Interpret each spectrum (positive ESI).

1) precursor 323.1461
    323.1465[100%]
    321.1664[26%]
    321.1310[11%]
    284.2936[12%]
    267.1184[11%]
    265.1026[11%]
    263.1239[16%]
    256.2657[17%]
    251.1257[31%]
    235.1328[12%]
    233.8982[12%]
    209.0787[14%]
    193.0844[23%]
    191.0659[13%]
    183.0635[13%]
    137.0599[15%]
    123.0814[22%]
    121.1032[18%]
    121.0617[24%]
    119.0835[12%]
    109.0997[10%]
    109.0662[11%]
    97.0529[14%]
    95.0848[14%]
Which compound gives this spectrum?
Ion formula probably C15H24NaO6+. The call may need more than this one scan. (p = 0.69). RT 10.0 min.
Peak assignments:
m/z 95.0848 C7H11+
m/z 121.0617 C6H10NaO+
m/z 137.0599 C8H9O2+
m/z 183.0635 C9H11O4+
m/z 193.0844 C11H13O3+
m/z 209.0787 C9H14NaO4+
m/z 235.1328 C14H19O3+ (CH5NaO3 lost)
m/z 263.1239 C13H20NaO4+ (C2H4O2 lost)
m/z 265.1026 C12H18NaO5+ (C3H6O lost)
m/z 267.1184 C12H20NaO5+ (C3H4O lost)
m/z 323.1465 C15H24NaO6+ (precursor)

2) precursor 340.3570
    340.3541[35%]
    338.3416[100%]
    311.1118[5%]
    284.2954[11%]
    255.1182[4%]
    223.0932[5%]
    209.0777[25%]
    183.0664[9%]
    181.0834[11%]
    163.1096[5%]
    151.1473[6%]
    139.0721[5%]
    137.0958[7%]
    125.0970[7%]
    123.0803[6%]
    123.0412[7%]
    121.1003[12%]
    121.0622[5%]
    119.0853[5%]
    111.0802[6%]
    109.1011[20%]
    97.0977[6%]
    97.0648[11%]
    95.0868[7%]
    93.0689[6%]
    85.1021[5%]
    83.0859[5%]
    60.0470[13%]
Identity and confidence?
Ion C22H46NO+, likely [M+H]+ of C22H45NO; structure open. RT 10.0 min.

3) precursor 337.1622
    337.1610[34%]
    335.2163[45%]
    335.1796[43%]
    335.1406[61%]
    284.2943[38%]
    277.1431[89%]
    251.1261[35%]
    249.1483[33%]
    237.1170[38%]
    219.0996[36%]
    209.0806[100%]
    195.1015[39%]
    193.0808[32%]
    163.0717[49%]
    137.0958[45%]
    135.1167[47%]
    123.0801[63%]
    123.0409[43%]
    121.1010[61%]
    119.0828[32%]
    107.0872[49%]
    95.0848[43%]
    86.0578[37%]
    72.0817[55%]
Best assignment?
Ion formula probably C18H25O6+. The call may need more than this one scan. (p = 0.66). RT 9.7 min.
Ranked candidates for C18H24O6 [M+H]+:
CCOC(=O)Cc1cc(O)cc(O)c1C(=O)CC1CCCC(C)O1 (in silico) 0.12
something else 0.88
Peak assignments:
m/z 95.0848 C7H11+
m/z 121.1010 C9H13+
m/z 135.1167 C10H15+
m/z 137.0958 C9H13O+
m/z 195.1015 C11H15O3+
m/z 209.0806 C11H13O4+
m/z 219.0996 C13H15O3+
m/z 249.1483 C15H21O3+ (C3H4O3 lost)
m/z 251.1261 C14H19O4+ (C4H6O2 lost)
m/z 277.1431 C16H21O4+ (C2H4O2 lost)
m/z 337.1610 C18H25O6+ (precursor)

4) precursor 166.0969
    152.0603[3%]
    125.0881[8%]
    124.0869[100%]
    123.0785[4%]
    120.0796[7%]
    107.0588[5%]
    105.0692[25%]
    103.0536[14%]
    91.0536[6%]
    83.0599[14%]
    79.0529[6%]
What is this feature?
Ion formula probably C8H12N3O+. (p = 0.63). RT 9.8 min.
Peak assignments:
m/z 79.0529 C6H7+ (C2H5N3O lost)
m/z 83.0599 C4H7N2+ (C4H5NO lost)
m/z 91.0536 C7H7+ (CH5N3O lost)
m/z 124.0869 C6H10N3+ (C2H2O lost)

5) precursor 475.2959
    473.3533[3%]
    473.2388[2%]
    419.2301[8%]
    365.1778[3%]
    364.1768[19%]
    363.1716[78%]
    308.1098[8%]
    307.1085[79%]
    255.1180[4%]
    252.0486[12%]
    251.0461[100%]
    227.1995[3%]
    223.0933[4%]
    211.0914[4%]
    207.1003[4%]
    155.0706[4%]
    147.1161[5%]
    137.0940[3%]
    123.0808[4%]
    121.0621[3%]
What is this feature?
Ion C28H44O4P+, likely [M+H]+ of C28H43O4P; structure open. Class: Organic phosphoric acids and derivatives. (p = 0.89). RT 8.2 min.
Ranked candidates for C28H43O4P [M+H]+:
bis(2,4-ditert-butylphenyl) hydrogen phosphate, CC(C)(C)c1ccc(OP(=O)(O)Oc2ccc(C(C)(C)C)cc2C(C)(C)C)c(C(C)(C)C)c1 0.30
bis(2,6-ditert-butylphenyl) hydrogen phosphate, CC(C)(C)c1cccc(C(C)(C)C)c1OP(=O)(O)Oc1c(C(C)(C)C)cccc1C(C)(C)C 0.07
CC(C)(C)CC(C)(C)c1ccc(OP(=O)(O)Oc2ccc(C(C)(C)CC(C)(C)C)cc2)cc1 0.04
bis(3,5-ditert-butylphenyl) hydrogen phosphate, CC(C)(C)c1cc(OP(=O)(O)Oc2cc(C(C)(C)C)cc(C(C)(C)C)c2)cc(C(C)(C)C)c1 0.03
something else 0.56
Peak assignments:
m/z 147.1161 C11H15+
m/z 251.0461 C12H12O4P+
m/z 307.1085 C16H20O4P+
m/z 363.1716 C20H28O4P+

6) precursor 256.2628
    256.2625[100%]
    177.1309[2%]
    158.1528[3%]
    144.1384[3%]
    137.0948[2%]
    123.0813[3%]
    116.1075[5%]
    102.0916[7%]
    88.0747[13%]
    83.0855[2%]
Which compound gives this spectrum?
Likely Palmitamide, CCCCCCCCCCCCCCCC(N)=O or a close isomer (C16H33NO, [M+H]+). Class: Fatty Acyls. (p = 0.73). RT 7.8 min.
Ranked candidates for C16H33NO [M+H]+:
Palmitamide, CCCCCCCCCCCCCCCC(N)=O 0.73
something else 0.27
Peak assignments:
m/z 83.0855 C6H11+
m/z 88.0747 C4H10NO+
m/z 102.0916 C5H12NO+
m/z 116.1075 C6H14NO+
m/z 144.1384 C8H18NO+
m/z 158.1528 C9H20NO+ (C7H14 lost)
m/z 256.2625 C16H34NO+ (precursor)

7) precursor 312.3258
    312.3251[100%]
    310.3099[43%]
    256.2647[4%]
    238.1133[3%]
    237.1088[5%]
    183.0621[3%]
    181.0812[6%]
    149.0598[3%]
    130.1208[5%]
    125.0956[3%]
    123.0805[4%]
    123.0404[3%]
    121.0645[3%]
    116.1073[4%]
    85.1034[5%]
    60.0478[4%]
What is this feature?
Ion formula probably C20H42NO+. RT 9.0 min.

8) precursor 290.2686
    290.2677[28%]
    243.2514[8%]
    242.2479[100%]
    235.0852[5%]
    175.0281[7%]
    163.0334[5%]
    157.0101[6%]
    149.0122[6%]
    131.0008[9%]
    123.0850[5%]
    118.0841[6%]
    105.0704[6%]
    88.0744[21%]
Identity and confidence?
Ion formula probably C16H36NO3+. The call may need more than this one scan. (p = 0.75). RT 5.3 min.
Ranked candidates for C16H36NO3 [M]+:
dodecyl-hydroxy-bis(2-hydroxyethyl)azanium, CCCCCCCCCCCC[N+](O)(CCO)CCO 0.30
something else 0.70
Peak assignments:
m/z 88.0744 C4H10NO+
m/z 105.0704 C8H9+
m/z 242.2479 C15H32NO+ (CH4O2 lost)
m/z 290.2677 C16H36NO3+ (precursor)

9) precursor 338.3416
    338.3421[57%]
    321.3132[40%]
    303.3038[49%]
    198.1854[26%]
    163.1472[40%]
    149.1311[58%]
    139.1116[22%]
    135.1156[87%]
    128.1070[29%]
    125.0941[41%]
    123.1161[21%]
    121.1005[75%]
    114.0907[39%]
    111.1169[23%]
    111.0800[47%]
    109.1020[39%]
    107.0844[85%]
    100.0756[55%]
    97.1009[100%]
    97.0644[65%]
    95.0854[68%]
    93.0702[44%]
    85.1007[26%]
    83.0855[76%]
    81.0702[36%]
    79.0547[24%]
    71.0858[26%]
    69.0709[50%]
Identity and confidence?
Ion C22H44NO+, likely [M+H]+ of C22H43NO; structure open. (p = 0.96). RT 9.2 min.
Peak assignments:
m/z 71.0858 C5H11+
m/z 79.0547 C6H7+
m/z 81.0702 C6H9+
m/z 83.0855 C6H11+
m/z 85.1007 C6H13+
m/z 93.0702 C7H9+
m/z 95.0854 C7H11+
m/z 97.0644 C6H9O+
m/z 97.1009 C7H13+
m/z 100.0756 C5H10NO+
m/z 107.0844 C8H11+
m/z 111.0800 C7H11O+
m/z 111.1169 C8H15+
m/z 114.0907 C6H12NO+
m/z 121.1005 C9H13+
m/z 123.1161 C9H15+
m/z 128.1070 C7H14NO+
m/z 135.1156 C10H15+
m/z 139.1116 C9H15O+
m/z 149.1311 C11H17+
m/z 163.1472 C12H19+
m/z 198.1854 C12H24NO+
m/z 303.3038 C22H39+ (H2O + NH3 lost)
m/z 321.3132 C22H41O+ (NH3 lost)
m/z 338.3421 C22H44NO+ (precursor)

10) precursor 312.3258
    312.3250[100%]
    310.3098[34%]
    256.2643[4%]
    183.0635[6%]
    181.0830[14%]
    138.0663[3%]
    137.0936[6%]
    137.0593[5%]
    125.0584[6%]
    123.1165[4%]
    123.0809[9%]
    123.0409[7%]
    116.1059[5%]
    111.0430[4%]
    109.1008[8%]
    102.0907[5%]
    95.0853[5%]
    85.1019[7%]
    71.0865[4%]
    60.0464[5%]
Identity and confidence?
Ion C20H42NO+, likely [M+H]+ of C20H41NO; structure open. RT 10.0 min.

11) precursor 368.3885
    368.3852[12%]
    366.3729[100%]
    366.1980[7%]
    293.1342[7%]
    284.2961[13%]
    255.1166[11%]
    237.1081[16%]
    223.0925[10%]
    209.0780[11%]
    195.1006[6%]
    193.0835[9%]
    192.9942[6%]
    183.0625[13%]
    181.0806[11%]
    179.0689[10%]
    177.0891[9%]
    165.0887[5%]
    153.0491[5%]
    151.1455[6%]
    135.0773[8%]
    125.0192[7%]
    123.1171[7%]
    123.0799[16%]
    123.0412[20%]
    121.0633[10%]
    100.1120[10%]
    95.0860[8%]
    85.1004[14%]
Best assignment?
Low-mass fragments fit 123.1171 C9H15+, 100.1120 C6H14N+, 95.0860 C7H11+, 85.1004 C6H13+. Ranked ion formulas (unconfirmed): C24H50NO+, score 0.43. RT 10.0 min.

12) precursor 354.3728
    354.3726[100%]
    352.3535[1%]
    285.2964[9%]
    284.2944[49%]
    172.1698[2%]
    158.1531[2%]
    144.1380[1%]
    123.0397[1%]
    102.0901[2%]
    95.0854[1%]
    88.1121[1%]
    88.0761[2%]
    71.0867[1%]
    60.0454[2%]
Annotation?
Ion C23H48NO+, likely [M+H]+ of C23H47NO; structure open. Class: Fatty Acyls. (p = 0.97). RT 9.5 min.
Ranked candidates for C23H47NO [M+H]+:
amylamine-C18:0, CCCCCCCCCCCCCCCCCC(=O)NCCCCC 0.30
N-(3-methylbutyl)octadecanamide, CCCCCCCCCCCCCCCCCC(=O)NCCC(C)C 0.14
CCCCCNC(=O)CCCCCCCCCCCCCCC(C)C (in silico) 0.05
CCCCCCCCCCCCCCCCCC(=O)NCC(C)CC (in silico) 0.04
something else 0.47
Peak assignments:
m/z 88.0761 C4H10NO+
m/z 284.2944 C18H38NO+ (C5H10 lost)
m/z 354.3726 C23H48NO+ (precursor)

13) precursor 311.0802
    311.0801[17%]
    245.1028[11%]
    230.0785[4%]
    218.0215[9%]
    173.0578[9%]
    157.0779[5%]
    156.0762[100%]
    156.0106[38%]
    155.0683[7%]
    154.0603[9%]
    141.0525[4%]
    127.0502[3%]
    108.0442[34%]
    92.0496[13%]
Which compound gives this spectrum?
Likely Sulfadimethoxine, COc1cc(NS(=O)(=O)c2ccc(N)cc2)nc(OC)n1 (C12H14N4O4S, [M+H]+). Class: Benzene and substituted derivatives. (p = 0.79). RT 3.9 min.
Ranked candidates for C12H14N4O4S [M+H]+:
Sulfadimethoxine, COc1cc(NS(=O)(=O)c2ccc(N)cc2)nc(OC)n1 0.79
sulphamoprine, COc1cc(OC)nc(NS(=O)(=O)c2ccc(N)cc2)n1 0.09
Sulfadoxine, COc1ncnc(NS(=O)(=O)c2ccc(N)cc2)c1OC 0.05
something else 0.07
Peak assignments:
m/z 92.0496 C6H6N+ from *c1ccc(N)cc1
m/z 108.0442 C6H6NO+
m/z 154.0603 C6H8N3O2+ from *Nc1cc(OC)nc(OC)n1
m/z 156.0106 C6H6NO2S+ from *S(=O)(=O)c1ccc(N)cc1
m/z 156.0762 C6H10N3O2+ from *Nc1cc(OC)nc(OC)n1
m/z 218.0215 C6H8N3O4S+ from *S(=O)(=O)Nc1cc(OC)nc(OC)n1
m/z 245.1028 C12H13N4O2+ (H2O2S lost)
m/z 311.0801 C12H15N4O4S+ (precursor)

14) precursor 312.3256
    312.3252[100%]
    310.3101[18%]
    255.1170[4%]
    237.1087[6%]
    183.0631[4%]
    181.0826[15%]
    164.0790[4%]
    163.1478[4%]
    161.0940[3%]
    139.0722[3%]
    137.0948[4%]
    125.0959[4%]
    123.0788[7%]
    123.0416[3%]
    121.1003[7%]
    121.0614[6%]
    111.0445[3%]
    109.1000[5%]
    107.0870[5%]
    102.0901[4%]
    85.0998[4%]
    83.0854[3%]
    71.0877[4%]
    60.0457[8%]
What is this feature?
Ion C20H42NO+, likely [M+H]+ of C20H41NO; structure open. RT 9.5 min.

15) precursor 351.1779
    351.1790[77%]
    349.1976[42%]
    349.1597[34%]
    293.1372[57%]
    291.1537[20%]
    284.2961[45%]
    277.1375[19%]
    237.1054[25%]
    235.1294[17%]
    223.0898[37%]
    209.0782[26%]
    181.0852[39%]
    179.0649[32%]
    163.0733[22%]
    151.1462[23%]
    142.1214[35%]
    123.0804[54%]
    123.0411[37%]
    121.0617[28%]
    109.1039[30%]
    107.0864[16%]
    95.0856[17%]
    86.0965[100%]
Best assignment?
Low-mass fragments fit 95.0856 C7H11+, 86.0965 C5H12N+. RT 9.8 min.

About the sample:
MS platform: maXis
Preparation in this study: Stool swabs extracted in 1:9 water:ethanol overnight at -20 C; milk extracted with methanol (1:4), resuspended in 1:1 methanol:water. C18 UHPLC, Bruker maXis HD qToF, positive mode MS/MS.
Sample: method: C18 RP-UHPLC, positive mode, Bruker maXis; run type: pooled QC
Project: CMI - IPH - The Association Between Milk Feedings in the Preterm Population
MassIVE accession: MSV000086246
